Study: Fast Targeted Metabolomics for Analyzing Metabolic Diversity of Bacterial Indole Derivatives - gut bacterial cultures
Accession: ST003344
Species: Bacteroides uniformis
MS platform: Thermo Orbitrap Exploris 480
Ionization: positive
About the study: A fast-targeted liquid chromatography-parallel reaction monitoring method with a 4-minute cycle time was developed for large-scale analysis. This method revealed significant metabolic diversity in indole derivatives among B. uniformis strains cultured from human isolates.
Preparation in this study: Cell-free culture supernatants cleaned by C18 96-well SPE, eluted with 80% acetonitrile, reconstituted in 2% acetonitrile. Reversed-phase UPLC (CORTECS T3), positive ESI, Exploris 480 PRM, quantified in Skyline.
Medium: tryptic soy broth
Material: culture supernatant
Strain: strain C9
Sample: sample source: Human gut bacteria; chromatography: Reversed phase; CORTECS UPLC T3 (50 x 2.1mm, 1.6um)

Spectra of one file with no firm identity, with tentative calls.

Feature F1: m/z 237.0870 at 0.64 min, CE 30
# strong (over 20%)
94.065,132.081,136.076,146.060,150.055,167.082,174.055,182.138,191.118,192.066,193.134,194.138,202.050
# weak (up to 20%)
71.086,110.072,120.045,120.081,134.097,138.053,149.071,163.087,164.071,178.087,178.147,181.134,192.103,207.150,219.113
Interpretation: [M+H]+ of C11H12N2O4; probably Formylkynurenine, NC(CC(=O)c1ccccc1NC=O)C(=O)O or a near isomer. This scan alone may not settle the call.
Ranked candidates for C11H12N2O4 [M+H]+: Formylkynurenine, NC(CC(=O)c1ccccc1NC=O)C(=O)O, p=0.44; 4-(2-aminophenyl)-2-formamido-4-oxobutanoic acid, Nc1ccccc1C(=O)CC(NC=O)C(=O)O, p=0.09; not listed, p=0.47
Annotated peaks: 202.050 C11H8NO3+; 192.066 C10H10NO3+; 178.087 C10H12NO2+; 174.055 C10H8NO2+; 167.082 C8H11N2O2+; 164.071 C9H10NO2+; 163.087 C9H11N2O+; 150.055 C8H8NO2+; 149.071 C8H9N2O+; 146.060 C9H8NO+; 136.076 C8H10NO+; 134.097 C9H12N+; 132.081 C9H10N+; 120.081 C8H10N+; 120.045 C7H6NO+; 94.065 C6H8N+

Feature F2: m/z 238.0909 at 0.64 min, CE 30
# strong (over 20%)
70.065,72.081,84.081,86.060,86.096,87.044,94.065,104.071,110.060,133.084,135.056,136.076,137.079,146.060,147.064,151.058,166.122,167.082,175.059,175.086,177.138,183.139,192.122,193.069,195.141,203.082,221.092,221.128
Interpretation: Best ion formula, uncertain: C11H13N2O4+. The selected precursor is its M+1 isotope peak.

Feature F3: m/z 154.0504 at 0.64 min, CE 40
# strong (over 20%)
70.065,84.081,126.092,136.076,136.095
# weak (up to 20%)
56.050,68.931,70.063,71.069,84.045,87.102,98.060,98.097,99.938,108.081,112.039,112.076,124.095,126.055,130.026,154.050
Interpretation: Likely formula C7H7NO3 ([M+H]+, ion C7H8NO3+).

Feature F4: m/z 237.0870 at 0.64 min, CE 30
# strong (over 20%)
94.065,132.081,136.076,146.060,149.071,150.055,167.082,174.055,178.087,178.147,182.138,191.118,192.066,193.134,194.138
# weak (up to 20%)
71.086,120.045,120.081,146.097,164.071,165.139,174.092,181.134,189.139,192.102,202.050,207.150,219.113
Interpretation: The ion is C11H13N2O4+.
Annotated peaks: 202.050 C11H8NO3+; 192.066 C10H10NO3+; 178.087 C10H12NO2+; 174.055 C10H8NO2+; 167.082 C8H11N2O2+; 164.071 C9H10NO2+; 150.055 C8H8NO2+; 149.071 C8H9N2O+; 146.097 C10H12N+; 146.060 C9H8NO+; 136.076 C8H10NO+; 132.081 C9H10N+; 120.081 C8H10N+; 120.045 C7H6NO+; 94.065 C6H8N+

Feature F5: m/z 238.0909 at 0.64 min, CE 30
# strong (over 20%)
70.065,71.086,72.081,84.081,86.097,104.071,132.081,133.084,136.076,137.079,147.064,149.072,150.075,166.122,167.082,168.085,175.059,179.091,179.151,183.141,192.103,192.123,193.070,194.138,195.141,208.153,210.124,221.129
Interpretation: The ion is C11H13N2O4+. The selected precursor is its M+1 isotope peak.

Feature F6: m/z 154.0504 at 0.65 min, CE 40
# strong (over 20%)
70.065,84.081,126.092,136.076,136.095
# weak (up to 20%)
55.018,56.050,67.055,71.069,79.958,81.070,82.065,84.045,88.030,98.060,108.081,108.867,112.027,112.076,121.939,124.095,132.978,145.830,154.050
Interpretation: Best ion formula, uncertain: C7H8NO3+.

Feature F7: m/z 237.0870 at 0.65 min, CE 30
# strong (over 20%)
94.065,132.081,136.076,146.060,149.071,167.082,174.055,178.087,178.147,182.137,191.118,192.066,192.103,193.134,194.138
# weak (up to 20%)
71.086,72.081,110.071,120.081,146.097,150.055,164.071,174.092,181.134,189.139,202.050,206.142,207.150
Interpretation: The ion is C11H13N2O4+.
Annotated peaks: 202.050 C11H8NO3+; 192.066 C10H10NO3+; 178.087 C10H12NO2+; 174.055 C10H8NO2+; 167.082 C8H11N2O2+; 164.071 C9H10NO2+; 150.055 C8H8NO2+; 149.071 C8H9N2O+; 146.097 C10H12N+; 146.060 C9H8NO+; 136.076 C8H10NO+; 132.081 C9H10N+; 120.081 C8H10N+; 94.065 C6H8N+

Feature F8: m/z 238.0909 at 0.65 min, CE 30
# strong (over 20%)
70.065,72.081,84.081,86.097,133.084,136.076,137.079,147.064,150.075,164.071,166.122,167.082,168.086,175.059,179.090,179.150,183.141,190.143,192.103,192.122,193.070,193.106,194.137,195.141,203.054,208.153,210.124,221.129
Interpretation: The ion is C11H13N2O4+. The selected precursor is its M+1 isotope peak.

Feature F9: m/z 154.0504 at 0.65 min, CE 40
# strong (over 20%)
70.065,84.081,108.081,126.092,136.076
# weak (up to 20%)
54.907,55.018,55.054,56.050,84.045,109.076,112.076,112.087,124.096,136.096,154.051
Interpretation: Best ion formula, uncertain: C7H8NO3+.

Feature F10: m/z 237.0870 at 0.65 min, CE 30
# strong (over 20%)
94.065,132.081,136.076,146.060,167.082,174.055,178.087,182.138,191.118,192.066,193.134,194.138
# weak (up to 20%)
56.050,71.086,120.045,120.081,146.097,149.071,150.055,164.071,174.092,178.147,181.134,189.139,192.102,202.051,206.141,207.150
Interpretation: The ion is C11H13N2O4+.
Annotated peaks: 202.051 C11H8NO3+; 192.066 C10H10NO3+; 178.087 C10H12NO2+; 174.055 C10H8NO2+; 167.082 C8H11N2O2+; 164.071 C9H10NO2+; 150.055 C8H8NO2+; 149.071 C8H9N2O+; 146.097 C10H12N+; 146.060 C9H8NO+; 136.076 C8H10NO+; 132.081 C9H10N+; 120.081 C8H10N+; 120.045 C7H6NO+; 94.065 C6H8N+; 56.050 C3H6N+

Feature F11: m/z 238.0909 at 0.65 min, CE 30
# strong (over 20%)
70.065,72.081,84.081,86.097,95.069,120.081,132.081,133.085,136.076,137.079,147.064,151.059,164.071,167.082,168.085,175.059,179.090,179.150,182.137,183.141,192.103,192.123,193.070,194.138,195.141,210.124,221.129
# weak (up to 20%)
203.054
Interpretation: The ion is C11H13N2O4+. The selected precursor is its M+1 isotope peak.

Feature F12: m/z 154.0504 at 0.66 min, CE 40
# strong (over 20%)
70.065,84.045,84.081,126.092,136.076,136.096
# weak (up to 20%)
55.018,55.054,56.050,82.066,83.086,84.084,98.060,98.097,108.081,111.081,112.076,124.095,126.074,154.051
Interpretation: Best ion formula, uncertain: C7H8NO3+. This scan alone may not settle the call.

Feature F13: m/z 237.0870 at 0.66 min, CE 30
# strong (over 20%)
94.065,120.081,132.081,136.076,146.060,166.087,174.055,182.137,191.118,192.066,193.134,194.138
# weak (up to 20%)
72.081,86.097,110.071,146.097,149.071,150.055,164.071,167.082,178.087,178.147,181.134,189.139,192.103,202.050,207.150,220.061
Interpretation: The ion is C11H13N2O4+.
Annotated peaks: 220.061 C11H10NO4+; 202.050 C11H8NO3+; 192.066 C10H10NO3+; 178.087 C10H12NO2+; 174.055 C10H8NO2+; 167.082 C8H11N2O2+; 166.087 C9H12NO2+; 164.071 C9H10NO2+; 150.055 C8H8NO2+; 149.071 C8H9N2O+; 146.097 C10H12N+; 146.060 C9H8NO+; 136.076 C8H10NO+; 132.081 C9H10N+; 120.081 C8H10N+; 94.065 C6H8N+

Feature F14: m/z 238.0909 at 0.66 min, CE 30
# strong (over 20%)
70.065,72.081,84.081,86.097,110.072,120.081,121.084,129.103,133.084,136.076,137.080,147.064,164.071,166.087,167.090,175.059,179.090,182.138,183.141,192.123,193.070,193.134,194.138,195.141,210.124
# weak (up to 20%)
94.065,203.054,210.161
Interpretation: Best ion formula, uncertain: C11H13N2O4+. The selected precursor is its M+1 isotope peak.

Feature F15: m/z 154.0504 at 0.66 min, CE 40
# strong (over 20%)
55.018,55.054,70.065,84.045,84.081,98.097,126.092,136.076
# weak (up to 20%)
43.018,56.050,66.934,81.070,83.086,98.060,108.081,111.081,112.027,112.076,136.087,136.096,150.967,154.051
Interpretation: Best ion formula, uncertain: C7H8NO3+. This scan alone may not settle the call.

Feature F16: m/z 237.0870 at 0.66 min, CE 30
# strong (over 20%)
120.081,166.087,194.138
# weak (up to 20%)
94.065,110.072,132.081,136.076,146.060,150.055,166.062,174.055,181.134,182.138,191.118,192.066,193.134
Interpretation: Likely formula C11H12N2O4 ([M+H]+, ion C11H13N2O4+).
Ranked candidates for C11H12N2O4 [M+H]+: NC(=O)C(=O)NC(Cc1ccccc1)C(=O)O (in silico), p=0.18; not listed, p=0.82
Annotated peaks: 192.066 C10H10NO3+; 174.055 C10H8NO2+; 166.087 C9H12NO2+; 150.055 C8H8NO2+; 146.060 C9H8NO+; 136.076 C8H10NO+; 132.081 C9H10N+; 120.081 C8H10N+; 94.065 C6H8N+

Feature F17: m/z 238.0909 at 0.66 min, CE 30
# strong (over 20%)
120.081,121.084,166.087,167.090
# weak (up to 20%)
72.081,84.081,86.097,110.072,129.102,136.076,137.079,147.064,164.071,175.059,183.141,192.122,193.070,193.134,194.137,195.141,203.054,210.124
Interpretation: The ion is C11H13N2O4+. The selected precursor is its M+1 isotope peak.

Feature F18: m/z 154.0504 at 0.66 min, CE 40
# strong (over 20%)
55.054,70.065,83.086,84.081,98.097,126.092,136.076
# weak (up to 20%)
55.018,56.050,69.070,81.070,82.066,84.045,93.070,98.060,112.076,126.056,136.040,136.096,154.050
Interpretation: Best ion formula, uncertain: C7H8NO3+. This scan alone may not settle the call. Much of the strong signal is not assigned to this ion.

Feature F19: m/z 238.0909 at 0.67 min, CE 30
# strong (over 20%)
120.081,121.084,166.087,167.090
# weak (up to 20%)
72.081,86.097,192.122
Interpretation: The ion is C11H13N2O4+. The selected precursor is its M+1 isotope peak.
